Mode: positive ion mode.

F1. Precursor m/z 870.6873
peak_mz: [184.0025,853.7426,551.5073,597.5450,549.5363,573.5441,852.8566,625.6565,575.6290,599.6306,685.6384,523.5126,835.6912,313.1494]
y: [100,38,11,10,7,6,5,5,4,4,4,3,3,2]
A weak lead: PC 42:2, C50H97NO8P, [M]+. tR 75.0 min.

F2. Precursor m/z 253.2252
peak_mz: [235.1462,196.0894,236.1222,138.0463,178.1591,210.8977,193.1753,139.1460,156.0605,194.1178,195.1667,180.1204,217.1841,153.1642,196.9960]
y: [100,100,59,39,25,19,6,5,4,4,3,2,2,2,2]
The ion is C15H29N2O+. This scan alone may not settle the call. Much of the strong signal is not assigned to this ion. tR 74.7 min.

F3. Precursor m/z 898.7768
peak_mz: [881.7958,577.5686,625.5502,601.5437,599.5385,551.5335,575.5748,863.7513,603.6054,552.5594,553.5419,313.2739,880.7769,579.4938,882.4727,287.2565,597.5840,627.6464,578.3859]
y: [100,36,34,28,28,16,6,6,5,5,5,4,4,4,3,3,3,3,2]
Ion formula probably C57H104NO6+. tR 74.6 min.

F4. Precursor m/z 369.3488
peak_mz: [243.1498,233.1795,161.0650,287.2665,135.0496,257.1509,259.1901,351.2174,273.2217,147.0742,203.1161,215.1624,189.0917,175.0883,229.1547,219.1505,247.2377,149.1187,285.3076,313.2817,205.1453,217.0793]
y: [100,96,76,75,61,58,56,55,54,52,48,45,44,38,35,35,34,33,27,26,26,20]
The ion is C27H45+. This scan alone may not settle the call. Much of the strong signal is not assigned to this ion. tR 75.4 min.

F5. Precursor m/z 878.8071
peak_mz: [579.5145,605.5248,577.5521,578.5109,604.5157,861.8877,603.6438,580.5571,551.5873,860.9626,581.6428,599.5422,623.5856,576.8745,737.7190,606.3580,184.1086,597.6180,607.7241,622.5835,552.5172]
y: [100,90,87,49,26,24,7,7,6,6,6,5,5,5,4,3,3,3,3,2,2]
Ion formula probably C55H108NO6+. Much of the strong signal is not assigned to this ion. tR 75.5 min.

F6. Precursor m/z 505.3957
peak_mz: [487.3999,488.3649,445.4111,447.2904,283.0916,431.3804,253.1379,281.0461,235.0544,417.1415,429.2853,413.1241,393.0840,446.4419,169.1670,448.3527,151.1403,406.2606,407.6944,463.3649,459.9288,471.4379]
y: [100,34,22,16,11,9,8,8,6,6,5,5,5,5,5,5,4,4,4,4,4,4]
Ion formula probably C30H53N2O4+. Much of the strong signal is not assigned to this ion. tR 74.8 min.

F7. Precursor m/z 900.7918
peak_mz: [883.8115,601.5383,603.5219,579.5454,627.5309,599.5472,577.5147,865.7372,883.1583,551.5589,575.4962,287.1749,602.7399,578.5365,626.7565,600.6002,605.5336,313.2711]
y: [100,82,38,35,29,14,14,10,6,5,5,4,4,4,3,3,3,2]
Ion formula probably C57H106NO6+. tR 74.4 min.
Peaks: 627.5309 C41H71O4+; 601.5383 C36H73O6+; 579.5454 C41H71O+; 577.5147 C37H69O4+

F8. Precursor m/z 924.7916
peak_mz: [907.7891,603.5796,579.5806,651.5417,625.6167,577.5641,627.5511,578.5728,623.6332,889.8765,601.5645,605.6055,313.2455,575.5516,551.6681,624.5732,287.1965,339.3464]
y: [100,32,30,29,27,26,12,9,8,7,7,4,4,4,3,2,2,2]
Ion formula probably C59H106NO6+. tR 74.6 min.
Peaks: 907.7891 C59H105NO5+•; 651.5417 C39H73NO6+•; 627.5511 C38H75O6+; 601.5645 C44H73+; 579.5806 C42H75+; 575.5516 C42H71+

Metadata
Species: Mus musculus
Sample metadata: strain: C57BL/6J; method: LC-MS/MS lipidomics, HSS T3 column, Velos Orbitrap, positive mode; material: lung
Project: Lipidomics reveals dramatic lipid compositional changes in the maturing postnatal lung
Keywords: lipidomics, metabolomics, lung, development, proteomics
